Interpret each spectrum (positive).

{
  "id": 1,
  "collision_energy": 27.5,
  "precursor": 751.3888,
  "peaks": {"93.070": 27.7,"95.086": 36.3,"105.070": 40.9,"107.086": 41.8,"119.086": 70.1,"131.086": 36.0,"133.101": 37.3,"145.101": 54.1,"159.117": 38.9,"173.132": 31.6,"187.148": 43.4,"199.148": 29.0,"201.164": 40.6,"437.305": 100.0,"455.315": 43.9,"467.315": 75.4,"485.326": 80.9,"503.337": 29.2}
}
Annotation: Likely formula C39H58O14 ([M+H]+, ion C39H59O14+). (p = 0.76).
Assigned peaks: 503.337 C30H47O6+; 485.326 C30H45O5+; 467.315 C30H43O4+; 455.315 C29H43O4+; 437.305 C29H41O3+; 201.164 C15H21+; 199.148 C15H19+; 187.148 C14H19+; 173.132 C13H17+; 159.117 C12H15+; 145.101 C11H13+; 133.101 C10H13+; 131.086 C10H11+; 119.086 C9H11+; 107.086 C8H11+; 105.070 C8H9+; 95.086 C7H11+; 93.070 C7H9+

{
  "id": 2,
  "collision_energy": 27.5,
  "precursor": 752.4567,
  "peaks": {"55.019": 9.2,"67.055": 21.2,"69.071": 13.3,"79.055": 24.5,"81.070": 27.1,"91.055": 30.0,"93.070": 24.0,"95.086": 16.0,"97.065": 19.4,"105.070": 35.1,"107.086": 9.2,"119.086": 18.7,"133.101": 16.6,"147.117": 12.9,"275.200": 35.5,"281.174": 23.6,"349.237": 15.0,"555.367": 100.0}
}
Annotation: Ion formula probably C40H66NO12+. (p = 0.58).
Assigned peaks: 555.367 C34H51O6+; 349.237 C21H33O4+; 281.174 C16H25O4+; 275.200 C18H27O2+; 147.117 C11H15+; 133.101 C10H13+; 119.086 C9H11+; 107.086 C8H11+; 105.070 C8H9+; 97.065 C6H9O+; 95.086 C7H11+; 93.070 C7H9+; 91.055 C7H7+; 81.070 C6H9+; 79.055 C6H7+; 69.071 C5H9+; 67.055 C5H7+; 55.019 C3H3O+

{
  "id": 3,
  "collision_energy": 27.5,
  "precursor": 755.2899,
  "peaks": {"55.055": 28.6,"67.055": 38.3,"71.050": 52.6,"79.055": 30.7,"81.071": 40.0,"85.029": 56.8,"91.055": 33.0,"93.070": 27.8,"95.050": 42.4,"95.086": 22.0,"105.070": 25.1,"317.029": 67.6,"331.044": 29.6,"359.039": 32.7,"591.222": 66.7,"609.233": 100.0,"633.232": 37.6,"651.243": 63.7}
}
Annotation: Ion formula probably C39H47O15+. (p = 0.53).
Assigned peaks: 651.243 C35H39O12+; 633.232 C35H37O11+; 609.233 C33H37O11+; 591.222 C33H35O10+; 359.039 C17H11O9+; 331.044 C16H11O8+; 317.029 C15H9O8+; 105.070 C8H9+; 95.086 C7H11+; 95.050 C6H7O+; 93.070 C7H9+; 91.055 C7H7+; 85.029 C4H5O2+; 81.071 C6H9+; 79.055 C6H7+; 71.050 C4H7O+; 67.055 C5H7+; 55.055 C4H7+

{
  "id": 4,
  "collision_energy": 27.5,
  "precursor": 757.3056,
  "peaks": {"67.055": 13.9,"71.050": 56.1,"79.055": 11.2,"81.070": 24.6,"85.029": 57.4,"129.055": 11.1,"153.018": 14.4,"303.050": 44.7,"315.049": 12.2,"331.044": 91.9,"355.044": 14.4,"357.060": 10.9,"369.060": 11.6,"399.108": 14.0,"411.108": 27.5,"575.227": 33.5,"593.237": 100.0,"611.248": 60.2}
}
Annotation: Neutral losses: C6H10O4 to 611.248. Ranked ion formulas (unconfirmed): C39H49O15+, score 0.65. Top candidate: [M+H]+ of C39H48O15. Assuming C39H49O15+: main product ions: 611.248 C33H39O11+, 593.237 C33H37O10+, 575.227 C33H35O9+, 411.108 C22H19O8+, 399.108 C21H19O8+, 369.060 C19H13O8+, 357.060 C18H13O8+, 355.044 C18H11O8+, 331.044 C16H11O8+, 315.049 C16H11O7+, 303.050 C15H11O7+, 153.018 C7H5O4+, 129.055 C6H9O3+, 85.029 C4H5O2+, 81.070 C6H9+, 79.055 C6H7+, 71.050 C4H7O+, 67.055 C5H7+.

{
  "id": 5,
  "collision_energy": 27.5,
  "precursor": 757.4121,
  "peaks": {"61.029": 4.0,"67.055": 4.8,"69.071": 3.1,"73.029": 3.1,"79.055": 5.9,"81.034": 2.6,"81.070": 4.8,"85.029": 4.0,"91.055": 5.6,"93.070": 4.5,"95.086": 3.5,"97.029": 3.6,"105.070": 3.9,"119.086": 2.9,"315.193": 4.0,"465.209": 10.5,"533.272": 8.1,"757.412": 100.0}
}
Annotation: Small ions: 119.086 C9H11+, 105.070 C8H9+, 97.029 C5H5O2+, 95.086 C7H11+, 93.070 C7H9+, 91.055 C7H7+, 81.070 C6H9+.

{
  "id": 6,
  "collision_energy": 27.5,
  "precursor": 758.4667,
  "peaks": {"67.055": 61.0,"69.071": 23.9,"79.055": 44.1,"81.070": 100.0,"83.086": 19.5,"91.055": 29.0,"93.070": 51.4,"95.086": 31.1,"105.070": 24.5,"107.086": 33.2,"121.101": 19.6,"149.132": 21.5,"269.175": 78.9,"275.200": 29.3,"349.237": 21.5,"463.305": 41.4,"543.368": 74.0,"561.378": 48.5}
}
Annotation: Ion formula probably C39H68NO13+. (p = 0.59).
Assigned peaks: 561.378 C33H53O7+; 463.305 C27H43O6+; 349.237 C21H33O4+; 275.200 C18H27O2+; 269.175 C15H25O4+; 149.132 C11H17+; 121.101 C9H13+; 107.086 C8H11+; 105.070 C8H9+; 95.086 C7H11+; 93.070 C7H9+; 91.055 C7H7+; 83.086 C6H11+; 81.070 C6H9+; 79.055 C6H7+; 69.071 C5H9+; 67.055 C5H7+

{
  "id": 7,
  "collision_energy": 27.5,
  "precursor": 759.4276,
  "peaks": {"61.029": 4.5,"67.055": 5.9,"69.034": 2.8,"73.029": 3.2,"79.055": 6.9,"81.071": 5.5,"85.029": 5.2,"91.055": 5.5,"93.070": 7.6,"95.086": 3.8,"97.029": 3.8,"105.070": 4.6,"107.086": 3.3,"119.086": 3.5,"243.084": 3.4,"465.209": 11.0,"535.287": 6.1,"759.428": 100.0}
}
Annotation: Likely formula C40H64O12 ([M+Na]+, ion C40H64NaO12+). (p = 0.75).
Chance of each structure for C40H64O12 [M+Na]+: Nonactin, CC1CC2CCC(O2)C(C)C(=O)OC(C)CC2CCC(O2)C(C)C(=O)OC(C)CC2CCC(O2)C(C)C(=O)OC(C)CC2CCC(O2)C(C)C(=O)O1: 0.10; not listed: 0.90
Assigned peaks: 759.428 C40H64NaO12+ (precursor); 535.287 C27H44NaO9+; 465.209 C22H34NaO9+; 243.084 C9H16NaO6+; 119.086 C9H11+; 107.086 C8H11+; 105.070 C8H9+; 97.029 C5H5O2+; 95.086 C7H11+; 93.070 C7H9+; 91.055 C7H7+; 85.029 C4H5O2+; 81.071 C6H9+; 79.055 C6H7+; 73.029 C3H5O2+; 69.034 C4H5O+; 67.055 C5H7+; 61.029 C2H5O2+

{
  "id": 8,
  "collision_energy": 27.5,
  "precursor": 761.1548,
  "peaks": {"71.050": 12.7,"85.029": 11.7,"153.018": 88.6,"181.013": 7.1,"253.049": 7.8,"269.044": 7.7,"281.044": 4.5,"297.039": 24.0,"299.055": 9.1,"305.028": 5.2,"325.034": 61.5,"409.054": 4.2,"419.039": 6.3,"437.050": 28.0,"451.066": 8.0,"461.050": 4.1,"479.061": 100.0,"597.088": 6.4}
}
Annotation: Likely formula C34H32O20 ([M+H]+, ion C34H33O20+). (p = 0.88).
Assigned peaks: 597.088 C28H21O15+; 479.061 C24H15O11+; 461.050 C24H13O10+; 451.066 C23H15O10+; 437.050 C22H13O10+; 409.054 C21H13O9+; 325.034 C17H9O7+; 299.055 C16H11O6+; 297.039 C16H9O6+; 281.044 C16H9O5+; 269.044 C15H9O5+; 253.049 C15H9O4+; 181.013 C8H5O5+; 153.018 C7H5O4+; 85.029 C4H5O2+; 71.050 C4H7O+

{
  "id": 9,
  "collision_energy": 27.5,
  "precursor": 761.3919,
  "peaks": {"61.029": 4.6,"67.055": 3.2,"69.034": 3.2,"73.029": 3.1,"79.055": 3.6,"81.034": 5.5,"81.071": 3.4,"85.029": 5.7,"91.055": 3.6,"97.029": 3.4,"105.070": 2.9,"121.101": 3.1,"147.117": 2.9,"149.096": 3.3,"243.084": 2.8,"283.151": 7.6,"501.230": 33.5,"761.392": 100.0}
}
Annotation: Likely formula C35H62O16 ([M+Na]+, ion C35H62NaO16+). (p = 0.75).
Assigned peaks: 761.392 C35H62NaO16+ (precursor); 501.230 C22H38NaO11+; 283.151 C13H24NaO5+; 243.084 C9H16NaO6+; 149.096 C10H13O+; 147.117 C11H15+; 121.101 C9H13+; 105.070 C8H9+; 97.029 C5H5O2+; 91.055 C7H7+; 85.029 C4H5O2+; 81.071 C6H9+; 81.034 C5H5O+; 79.055 C6H7+; 73.029 C3H5O2+; 69.034 C4H5O+; 67.055 C5H7+; 61.029 C2H5O2+

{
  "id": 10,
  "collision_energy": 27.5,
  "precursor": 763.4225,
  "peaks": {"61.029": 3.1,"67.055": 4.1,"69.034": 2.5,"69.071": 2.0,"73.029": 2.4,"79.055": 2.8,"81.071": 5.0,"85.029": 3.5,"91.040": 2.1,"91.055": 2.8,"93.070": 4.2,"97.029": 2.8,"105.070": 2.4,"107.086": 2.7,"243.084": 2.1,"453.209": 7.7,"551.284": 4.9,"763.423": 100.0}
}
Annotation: Small ions: 107.086 C8H11+, 105.070 C8H9+, 97.029 C5H5O2+, 93.070 C7H9+, 91.055 C7H7+, 91.040 C3H7O3+, 85.029 C4H5O2+.

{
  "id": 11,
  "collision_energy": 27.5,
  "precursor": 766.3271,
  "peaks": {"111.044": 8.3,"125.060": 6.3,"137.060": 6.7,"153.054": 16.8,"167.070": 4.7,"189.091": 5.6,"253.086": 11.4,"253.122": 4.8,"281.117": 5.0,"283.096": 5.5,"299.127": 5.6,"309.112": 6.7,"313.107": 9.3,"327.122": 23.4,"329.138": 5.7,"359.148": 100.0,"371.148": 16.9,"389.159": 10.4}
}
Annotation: Likely formula C37H48O16 ([M+NH4]+, ion C37H52NO16+). (p = 0.88).
Assigned peaks: 389.159 C21H25O7+; 371.148 C21H23O6+; 359.148 C20H23O6+; 329.138 C19H21O5+; 327.122 C19H19O5+; 313.107 C18H17O5+; 309.112 C19H17O4+; 299.127 C18H19O4+; 283.096 C17H15O4+; 281.117 C18H17O3+; 253.122 C17H17O2+; 253.086 C16H13O3+; 189.091 C12H13O2+; 167.070 C9H11O3+; 153.054 C8H9O3+; 137.060 C8H9O2+; 125.060 C7H9O2+; 111.044 C6H7O2+

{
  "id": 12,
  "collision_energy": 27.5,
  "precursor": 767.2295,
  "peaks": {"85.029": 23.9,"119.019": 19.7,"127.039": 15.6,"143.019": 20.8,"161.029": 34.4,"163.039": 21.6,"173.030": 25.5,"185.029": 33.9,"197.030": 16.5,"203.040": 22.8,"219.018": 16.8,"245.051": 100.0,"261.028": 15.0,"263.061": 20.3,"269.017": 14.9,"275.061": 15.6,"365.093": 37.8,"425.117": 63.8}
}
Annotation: Ion formula probably C40H40NaO14+. (p = 0.57).
Assigned peaks: 425.117 C30H17O3+; 275.061 C7H15O11+; 263.061 C6H15O11+; 245.051 C6H13O10+; 203.040 C4H11O9+; 197.030 C5H9O8+; 185.029 C4H9O8+; 173.030 C3H9O8+; 163.039 C9H7O3+; 143.019 C2H7O7+; 127.039 C6H7O3+; 85.029 C4H5O2+

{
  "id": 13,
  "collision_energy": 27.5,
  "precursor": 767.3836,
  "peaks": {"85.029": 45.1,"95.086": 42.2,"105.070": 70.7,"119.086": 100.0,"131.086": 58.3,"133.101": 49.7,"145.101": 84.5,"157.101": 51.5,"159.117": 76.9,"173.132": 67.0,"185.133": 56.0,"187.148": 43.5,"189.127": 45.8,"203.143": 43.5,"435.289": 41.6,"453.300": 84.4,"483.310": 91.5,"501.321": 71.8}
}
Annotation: Ion formula probably C39H59O15+. (p = 0.70).
Assigned peaks: 501.321 C30H45O6+; 483.310 C30H43O5+; 453.300 C29H41O4+; 435.289 C29H39O3+; 203.143 C14H19O+; 189.127 C13H17O+; 187.148 C14H19+; 185.133 C14H17+; 173.132 C13H17+; 159.117 C12H15+; 157.101 C12H13+; 145.101 C11H13+; 133.101 C10H13+; 131.086 C10H11+; 119.086 C9H11+; 105.070 C8H9+; 95.086 C7H11+; 85.029 C4H5O2+

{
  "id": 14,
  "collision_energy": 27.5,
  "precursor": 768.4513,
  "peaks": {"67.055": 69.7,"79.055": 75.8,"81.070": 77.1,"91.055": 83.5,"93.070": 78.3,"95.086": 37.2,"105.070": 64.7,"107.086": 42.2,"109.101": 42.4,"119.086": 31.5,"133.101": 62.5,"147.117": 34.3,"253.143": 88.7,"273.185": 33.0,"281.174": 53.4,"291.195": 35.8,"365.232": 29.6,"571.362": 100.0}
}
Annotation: Likely formula C40H62O13 ([M+NH4]+, ion C40H66NO13+). (p = 0.76).
Assigned peaks: 571.362 C34H51O7+; 365.232 C21H33O5+; 291.195 C18H27O3+; 281.174 C16H25O4+; 273.185 C18H25O2+; 253.143 C14H21O4+; 147.117 C11H15+; 133.101 C10H13+; 119.086 C9H11+; 109.101 C8H13+; 107.086 C8H11+; 105.070 C8H9+; 95.086 C7H11+; 93.070 C7H9+; 91.055 C7H7+; 81.070 C6H9+; 79.055 C6H7+; 67.055 C5H7+

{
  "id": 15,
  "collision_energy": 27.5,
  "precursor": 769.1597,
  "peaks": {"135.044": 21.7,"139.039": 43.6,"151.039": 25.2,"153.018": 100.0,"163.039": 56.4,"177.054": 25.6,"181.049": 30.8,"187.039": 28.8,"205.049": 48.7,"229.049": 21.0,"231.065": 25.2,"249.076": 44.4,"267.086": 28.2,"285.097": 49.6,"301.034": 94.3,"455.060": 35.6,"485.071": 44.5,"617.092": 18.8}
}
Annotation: Small ions: 139.039 C7H7O3+.

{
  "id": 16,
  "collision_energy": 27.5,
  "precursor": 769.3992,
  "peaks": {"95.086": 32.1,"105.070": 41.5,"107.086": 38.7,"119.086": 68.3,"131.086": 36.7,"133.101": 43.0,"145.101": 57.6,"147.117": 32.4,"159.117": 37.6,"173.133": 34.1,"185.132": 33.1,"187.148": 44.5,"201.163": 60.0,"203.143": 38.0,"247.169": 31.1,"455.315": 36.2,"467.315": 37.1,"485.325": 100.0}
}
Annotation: Ion formula probably C39H61O15+. (p = 0.77).
Assigned peaks: 485.325 C30H45O5+; 467.315 C30H43O4+; 455.315 C29H43O4+; 247.169 C16H23O2+; 203.143 C14H19O+; 201.163 C15H21+; 187.148 C14H19+; 185.132 C14H17+; 173.133 C13H17+; 159.117 C12H15+; 147.117 C11H15+; 145.101 C11H13+; 133.101 C10H13+; 131.086 C10H11+; 119.086 C9H11+; 107.086 C8H11+; 105.070 C8H9+; 95.086 C7H11+

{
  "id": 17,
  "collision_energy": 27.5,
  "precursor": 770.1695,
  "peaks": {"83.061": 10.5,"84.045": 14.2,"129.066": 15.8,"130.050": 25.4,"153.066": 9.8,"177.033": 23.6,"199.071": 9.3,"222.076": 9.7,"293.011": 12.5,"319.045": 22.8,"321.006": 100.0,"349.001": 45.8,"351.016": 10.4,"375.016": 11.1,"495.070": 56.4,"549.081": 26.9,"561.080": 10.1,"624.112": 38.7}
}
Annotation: Neutral losses: C6H10O4 to 624.112. Small ions: 153.066 C7H9N2O2+, 130.050 C5H8NO3+, 129.066 C5H9N2O2+, 84.045 C4H6NO+, 83.061 C4H7N2+.

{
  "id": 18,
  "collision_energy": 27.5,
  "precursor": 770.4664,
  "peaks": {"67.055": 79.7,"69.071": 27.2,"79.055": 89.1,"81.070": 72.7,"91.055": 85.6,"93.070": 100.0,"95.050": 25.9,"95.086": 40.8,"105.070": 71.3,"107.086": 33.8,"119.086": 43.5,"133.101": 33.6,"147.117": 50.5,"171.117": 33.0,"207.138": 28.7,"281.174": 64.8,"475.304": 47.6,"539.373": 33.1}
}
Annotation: Small ions: 171.117 C13H15+, 147.117 C11H15+, 133.101 C10H13+, 119.086 C9H11+, 107.086 C8H11+, 105.070 C8H9+, 95.086 C7H11+, 95.050 C6H7O+, 93.070 C7H9+, 91.055 C7H7+, 81.070 C6H9+, 79.055 C6H7+.

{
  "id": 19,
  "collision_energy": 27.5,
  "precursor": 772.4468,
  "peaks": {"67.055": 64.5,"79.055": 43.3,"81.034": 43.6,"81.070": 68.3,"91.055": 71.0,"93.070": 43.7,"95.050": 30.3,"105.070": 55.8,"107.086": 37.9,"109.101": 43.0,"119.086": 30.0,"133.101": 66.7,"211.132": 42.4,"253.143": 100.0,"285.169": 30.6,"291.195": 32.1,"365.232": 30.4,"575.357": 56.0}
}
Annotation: Likely formula C39H62O14 ([M+NH4]+, ion C39H66NO14+). (p = 0.81).
Assigned peaks: 575.357 C33H51O8+; 365.232 C21H33O5+; 291.195 C18H27O3+; 285.169 C15H25O5+; 253.143 C14H21O4+; 211.132 C12H19O3+; 133.101 C10H13+; 119.086 C9H11+; 109.101 C8H13+; 107.086 C8H11+; 105.070 C8H9+; 95.050 C6H7O+; 93.070 C7H9+; 91.055 C7H7+; 81.070 C6H9+; 81.034 C5H5O+; 79.055 C6H7+; 67.055 C5H7+

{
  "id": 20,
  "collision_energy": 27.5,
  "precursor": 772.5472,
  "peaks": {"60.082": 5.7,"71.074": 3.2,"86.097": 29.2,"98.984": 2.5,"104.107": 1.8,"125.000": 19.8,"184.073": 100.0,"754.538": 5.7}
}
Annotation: Probably PC 34:3;O, C42H78NO9P, as [M+H]+. (p = 0.87).
Assigned peaks: 754.538 C42H77NO8P+ loss of H2O; 184.073 C5H15NO4P+; 125.000 C2H6O4P+; 86.097 C5H12N+; 60.082 C3H10N+

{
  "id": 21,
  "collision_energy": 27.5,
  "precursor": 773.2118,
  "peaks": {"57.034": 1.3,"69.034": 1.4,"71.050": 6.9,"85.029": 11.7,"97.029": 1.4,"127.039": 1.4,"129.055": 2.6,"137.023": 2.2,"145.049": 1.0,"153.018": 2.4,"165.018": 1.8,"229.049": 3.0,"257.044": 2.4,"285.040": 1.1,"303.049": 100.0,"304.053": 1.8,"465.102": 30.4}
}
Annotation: Likely formula C33H40O21 ([M+H]+, ion C33H41O21+). (p = 1.00).
Chance of each structure for C33H40O21 [M+H]+: CC1OC(OC2C(Oc3c(-c4ccc(O)c(O)c4)oc4cc(OC5OC(CO)C(O)C(O)C5O)cc(O)c4c3=O)OC(CO)C(O)C2O)C(O)C(O)C1O: 0.08; CC1OC(OCC2OC(Oc3c(-c4ccc(O)cc4)oc4cc(O)c(OC5OC(CO)C(O)C(O)C5O)c(O)c4c3=O)C(O)C(O)C2O)C(O)C(O)C1O: 0.04; CC1OC(OCC2OC(Oc3cc(O)c4c(=O)c(OC5OC(CO)C(O)C(O)C5O)c(-c5ccc(O)c(O)c5)oc4c3)C(O)C(O)C2O)C(O)C(O)C1O: 0.03; not listed: 0.85
Assigned peaks: 465.102 C21H21O12+; 303.049 C15H11O7+; 85.029 C4H5O2+; 71.050 C4H7O+

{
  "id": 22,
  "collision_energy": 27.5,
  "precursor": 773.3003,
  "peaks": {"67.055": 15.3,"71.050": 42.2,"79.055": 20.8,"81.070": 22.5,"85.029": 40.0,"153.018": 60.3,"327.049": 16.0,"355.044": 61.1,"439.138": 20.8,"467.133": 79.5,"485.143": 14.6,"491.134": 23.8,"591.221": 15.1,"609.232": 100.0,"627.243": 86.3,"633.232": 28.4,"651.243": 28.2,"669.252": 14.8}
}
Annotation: Neutral losses: C6H10O4 to 627.243. Small ions: 85.029 C4H5O2+, 81.070 C6H9+, 79.055 C6H7+.

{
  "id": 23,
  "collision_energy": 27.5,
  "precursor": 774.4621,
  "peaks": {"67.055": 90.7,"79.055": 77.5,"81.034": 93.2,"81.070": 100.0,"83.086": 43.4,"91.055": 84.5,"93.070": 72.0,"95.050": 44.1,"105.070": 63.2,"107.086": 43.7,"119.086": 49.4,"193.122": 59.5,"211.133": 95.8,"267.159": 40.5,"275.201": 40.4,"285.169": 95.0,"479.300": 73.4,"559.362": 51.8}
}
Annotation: Likely formula C39H64O14 ([M+NH4]+, ion C39H68NO14+). (p = 0.81).
Assigned peaks: 479.300 C27H43O7+; 285.169 C15H25O5+; 275.201 C18H27O2+; 267.159 C15H23O4+; 211.133 C12H19O3+; 193.122 C12H17O2+; 119.086 C9H11+; 107.086 C8H11+; 105.070 C8H9+; 95.050 C6H7O+; 93.070 C7H9+; 91.055 C7H7+; 83.086 C6H11+; 81.070 C6H9+; 81.034 C5H5O+; 79.055 C6H7+; 67.055 C5H7+

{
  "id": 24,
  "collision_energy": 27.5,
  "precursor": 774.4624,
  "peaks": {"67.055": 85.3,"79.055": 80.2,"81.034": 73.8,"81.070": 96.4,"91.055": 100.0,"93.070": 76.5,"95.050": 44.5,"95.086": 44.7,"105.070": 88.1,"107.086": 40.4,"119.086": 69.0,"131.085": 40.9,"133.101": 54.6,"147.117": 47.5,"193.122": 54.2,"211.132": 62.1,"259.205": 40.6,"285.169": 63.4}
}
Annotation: Likely formula C39H64O14 ([M+NH4]+, ion C39H68NO14+). (p = 0.81).
Assigned peaks: 285.169 C15H25O5+; 259.205 C18H27O+; 211.132 C12H19O3+; 193.122 C12H17O2+; 147.117 C11H15+; 133.101 C10H13+; 131.085 C10H11+; 119.086 C9H11+; 107.086 C8H11+; 105.070 C8H9+; 95.086 C7H11+; 95.050 C6H7O+; 93.070 C7H9+; 91.055 C7H7+; 81.070 C6H9+; 81.034 C5H5O+; 79.055 C6H7+; 67.055 C5H7+

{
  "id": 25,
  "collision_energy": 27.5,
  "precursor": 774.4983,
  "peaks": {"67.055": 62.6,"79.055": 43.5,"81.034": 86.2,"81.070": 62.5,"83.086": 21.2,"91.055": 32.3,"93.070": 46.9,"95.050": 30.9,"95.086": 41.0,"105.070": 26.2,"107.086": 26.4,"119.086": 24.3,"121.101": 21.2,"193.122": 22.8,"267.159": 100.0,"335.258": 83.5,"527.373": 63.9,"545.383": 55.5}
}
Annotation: Small ions: 121.101 C9H13+, 119.086 C9H11+, 107.086 C8H11+, 105.070 C8H9+, 95.086 C7H11+, 95.050 C6H7O+, 93.070 C7H9+, 91.055 C7H7+, 83.086 C6H11+, 81.070 C6H9+, 81.034 C5H5O+, 79.055 C6H7+.
